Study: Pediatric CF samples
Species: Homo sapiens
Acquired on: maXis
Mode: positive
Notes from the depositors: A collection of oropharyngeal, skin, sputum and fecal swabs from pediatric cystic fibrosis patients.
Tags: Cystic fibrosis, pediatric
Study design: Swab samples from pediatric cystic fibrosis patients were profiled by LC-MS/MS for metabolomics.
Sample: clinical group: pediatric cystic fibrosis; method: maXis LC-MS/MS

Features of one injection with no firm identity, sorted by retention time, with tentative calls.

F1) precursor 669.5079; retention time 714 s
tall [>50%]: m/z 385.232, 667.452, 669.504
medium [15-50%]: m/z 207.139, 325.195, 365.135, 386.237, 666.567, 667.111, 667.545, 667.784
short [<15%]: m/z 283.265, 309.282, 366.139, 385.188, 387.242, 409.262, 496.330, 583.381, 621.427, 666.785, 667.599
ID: Ion formula probably C42H69O6+. A better scan would help confirm this. Some main peaks are unassigned, so the spectrum may be mixed.

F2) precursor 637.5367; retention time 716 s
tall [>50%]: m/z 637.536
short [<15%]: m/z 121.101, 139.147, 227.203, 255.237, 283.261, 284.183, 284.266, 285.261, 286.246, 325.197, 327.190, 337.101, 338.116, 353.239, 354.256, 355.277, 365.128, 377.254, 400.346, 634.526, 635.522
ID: Ion formula probably C39H73O6+. A better scan would help confirm this.

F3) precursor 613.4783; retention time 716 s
tall [>50%]: m/z 301.177 [C19H25O3+], 309.276
medium [15-50%]: m/z 311.293 [C20H39O2+], 613.477 [precursor]
short [<15%]: m/z 109.099, 177.124, 195.099, 199.135, 209.156, 232.907, 253.210, 265.178 [C16H25O3+], 299.162 [C19H23O3+], 305.212 [C19H29O3+], 307.265, 310.281, 327.190, 329.209 [C21H29O3+], 344.225, 409.378, 611.462, 611.535
ID: Ion formula probably C39H65O5+. A better scan would help confirm this.

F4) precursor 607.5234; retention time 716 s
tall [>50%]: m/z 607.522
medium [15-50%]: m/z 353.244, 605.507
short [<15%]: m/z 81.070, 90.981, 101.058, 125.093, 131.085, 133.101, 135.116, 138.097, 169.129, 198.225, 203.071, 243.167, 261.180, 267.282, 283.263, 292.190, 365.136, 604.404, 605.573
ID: Fragments with one fitting formula: 135.116 C10H15+, 133.101 C10H13+, 131.085 C10H11+, 81.070 C6H9+. No confident formula. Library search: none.

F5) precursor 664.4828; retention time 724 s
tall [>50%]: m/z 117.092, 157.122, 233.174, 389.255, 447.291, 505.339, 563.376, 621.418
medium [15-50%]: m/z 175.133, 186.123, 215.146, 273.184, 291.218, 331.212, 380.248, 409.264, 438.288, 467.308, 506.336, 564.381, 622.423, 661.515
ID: No confident formula. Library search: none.

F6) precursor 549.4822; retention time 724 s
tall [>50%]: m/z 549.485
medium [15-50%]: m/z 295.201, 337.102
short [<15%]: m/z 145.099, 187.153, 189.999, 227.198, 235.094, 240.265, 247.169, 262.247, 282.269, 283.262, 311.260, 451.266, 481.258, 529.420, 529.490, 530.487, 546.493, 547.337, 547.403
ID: Ion formula probably C33H66NaO4+. This ion alone may not settle the call.

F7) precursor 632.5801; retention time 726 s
tall [>50%]: m/z 283.261 [C18H35O2+]
medium [15-50%]: m/z 284.265
short [<15%]: m/z 233.078, 307.262, 310.282, 319.188, 320.183, 351.228, 352.226, 379.258
ID: Tentatively CCCCCCCCCCCCCCCC(=O)OCCOCCOCCOCCOCCCCCCCCCCCCC or a related isomer (C37H74O6, [M+NH4]+). Class: Fatty Acyls.
Structure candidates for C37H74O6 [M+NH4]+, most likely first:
39% CCCCCCCCCCCCCCCC(=O)OCCOCCOCCOCCOCCCCCCCCCCCCC
61% other

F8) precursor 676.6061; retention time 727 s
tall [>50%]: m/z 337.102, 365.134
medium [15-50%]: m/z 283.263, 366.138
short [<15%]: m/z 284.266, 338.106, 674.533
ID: Ion formula probably C39H82NO7+.

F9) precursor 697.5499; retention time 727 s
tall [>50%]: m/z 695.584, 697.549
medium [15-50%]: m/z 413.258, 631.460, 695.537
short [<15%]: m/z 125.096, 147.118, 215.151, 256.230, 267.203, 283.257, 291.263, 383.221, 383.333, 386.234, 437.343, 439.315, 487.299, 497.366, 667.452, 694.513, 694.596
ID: Fragments with one fitting formula: 125.096 C8H13O+. No confident formula. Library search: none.

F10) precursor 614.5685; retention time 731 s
tall [>50%]: m/z 309.277 [C20H37O2+]
medium [15-50%]: m/z 310.281, 311.292 [C20H39O2+]
short [<15%]: m/z 93.069, 109.134, 133.093, 151.097 [C6H15O4+], 157.129, 175.030, 195.118, 209.093, 259.239, 283.255, 284.239, 303.192, 312.299, 329.202, 331.224, 333.205, 359.254, 611.506, 612.523
ID: C37H76NO5+; most likely C37H72O5 as [M+NH4]+. No structure assigned.

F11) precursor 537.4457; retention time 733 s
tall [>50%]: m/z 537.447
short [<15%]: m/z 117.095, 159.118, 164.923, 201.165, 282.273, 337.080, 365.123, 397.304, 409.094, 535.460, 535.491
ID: Ion formula probably C31H62NaO5+. This ion alone may not settle the call.

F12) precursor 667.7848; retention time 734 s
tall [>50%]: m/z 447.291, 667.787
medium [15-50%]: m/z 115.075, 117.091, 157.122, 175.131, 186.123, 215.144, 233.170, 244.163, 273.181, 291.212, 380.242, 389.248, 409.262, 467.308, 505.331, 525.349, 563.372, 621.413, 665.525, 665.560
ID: Fragments with one fitting formula: 157.122 C9H17O2+, 117.091 C6H13O2+, 115.075 C6H11O2+. No confident formula. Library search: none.

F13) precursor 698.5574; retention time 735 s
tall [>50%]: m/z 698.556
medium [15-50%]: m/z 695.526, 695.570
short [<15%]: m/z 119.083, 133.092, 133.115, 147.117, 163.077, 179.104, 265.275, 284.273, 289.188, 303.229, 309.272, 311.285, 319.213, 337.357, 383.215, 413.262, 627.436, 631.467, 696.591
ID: Fragments with one fitting formula: 147.117 C11H15+. No confident formula. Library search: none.

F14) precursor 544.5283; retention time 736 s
tall [>50%]: m/z 283.263 [C18H35O2+]
medium [15-50%]: m/z 228.204, 259.160
short [<15%]: m/z 90.974, 124.093, 158.965, 213.981, 215.108, 235.958, 241.217, 243.134, 253.923, 255.241, 277.177, 284.259, 284.323, 285.267, 303.950, 337.111, 338.104, 515.293, 527.387
ID: Ion formula probably C33H70NO4+.

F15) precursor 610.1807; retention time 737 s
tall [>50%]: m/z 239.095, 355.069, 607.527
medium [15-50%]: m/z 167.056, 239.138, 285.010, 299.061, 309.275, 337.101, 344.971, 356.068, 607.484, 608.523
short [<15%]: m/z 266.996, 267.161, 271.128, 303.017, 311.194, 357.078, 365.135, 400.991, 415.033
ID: Likely siloxane background ion. A better scan would help confirm this.

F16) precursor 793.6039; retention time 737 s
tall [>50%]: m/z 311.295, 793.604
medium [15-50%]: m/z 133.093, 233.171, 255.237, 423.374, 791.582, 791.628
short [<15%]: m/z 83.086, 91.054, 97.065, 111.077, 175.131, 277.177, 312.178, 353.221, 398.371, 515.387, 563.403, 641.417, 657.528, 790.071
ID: Fragments with one fitting formula: 97.065 C6H9O+, 91.054 C7H7+, 83.086 C6H11+. No confident formula. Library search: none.

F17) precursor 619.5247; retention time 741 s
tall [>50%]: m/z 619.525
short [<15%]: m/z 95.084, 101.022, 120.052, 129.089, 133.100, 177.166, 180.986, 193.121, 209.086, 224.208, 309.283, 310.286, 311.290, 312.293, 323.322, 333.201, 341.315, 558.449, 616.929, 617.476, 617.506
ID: Ion formula probably C39H71O5+. A better scan would help confirm this.

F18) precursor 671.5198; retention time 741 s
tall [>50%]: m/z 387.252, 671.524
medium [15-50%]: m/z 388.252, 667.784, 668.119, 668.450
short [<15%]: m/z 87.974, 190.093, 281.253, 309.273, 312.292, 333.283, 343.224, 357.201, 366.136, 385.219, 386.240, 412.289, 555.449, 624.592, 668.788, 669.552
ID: Ion formula probably C40H72NaO6+.

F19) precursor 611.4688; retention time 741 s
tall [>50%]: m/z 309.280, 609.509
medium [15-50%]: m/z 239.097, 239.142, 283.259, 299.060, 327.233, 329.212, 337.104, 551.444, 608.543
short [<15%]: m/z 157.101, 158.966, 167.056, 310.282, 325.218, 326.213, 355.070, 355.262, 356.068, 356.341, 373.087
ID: Ion formula probably C39H63O5+. A better scan would help confirm this.

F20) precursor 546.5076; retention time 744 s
tall [>50%]: m/z 283.262 [C18H35O2+]
medium [15-50%]: m/z 284.268, 337.103
short [<15%]: m/z 143.083, 162.993, 199.011, 216.918, 227.194, 228.209, 233.095, 255.227, 284.236, 291.254, 298.294, 315.142, 319.342, 338.108, 409.149, 513.342, 526.455, 528.420, 543.448
ID: C32H68NO5+; most likely C32H64O5 as [M+NH4]+. No structure assigned. Class: Fatty Acyls. A better scan would help confirm this.
Structure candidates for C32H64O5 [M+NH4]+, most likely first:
38% 2-[2-(2-decoxyethoxy)ethoxy]ethyl hexadecanoate, CCCCCCCCCCCCCCCC(=O)OCCOCCOCCOCCCCCCCCCC
62% other

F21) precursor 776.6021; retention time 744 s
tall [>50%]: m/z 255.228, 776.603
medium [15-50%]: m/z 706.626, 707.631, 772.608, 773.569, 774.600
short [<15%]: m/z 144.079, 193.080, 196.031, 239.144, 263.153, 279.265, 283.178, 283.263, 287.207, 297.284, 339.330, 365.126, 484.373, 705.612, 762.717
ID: Ion formula probably C44H83NNaO8+. This ion alone may not settle the call. Some main peaks are unassigned, so the spectrum may be mixed.

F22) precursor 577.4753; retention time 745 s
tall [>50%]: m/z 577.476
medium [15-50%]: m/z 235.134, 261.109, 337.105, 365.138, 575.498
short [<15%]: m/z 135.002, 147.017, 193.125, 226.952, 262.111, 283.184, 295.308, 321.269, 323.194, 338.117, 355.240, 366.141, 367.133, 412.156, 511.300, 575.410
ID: Ion formula probably C34H66NaO5+. This ion alone may not settle the call.
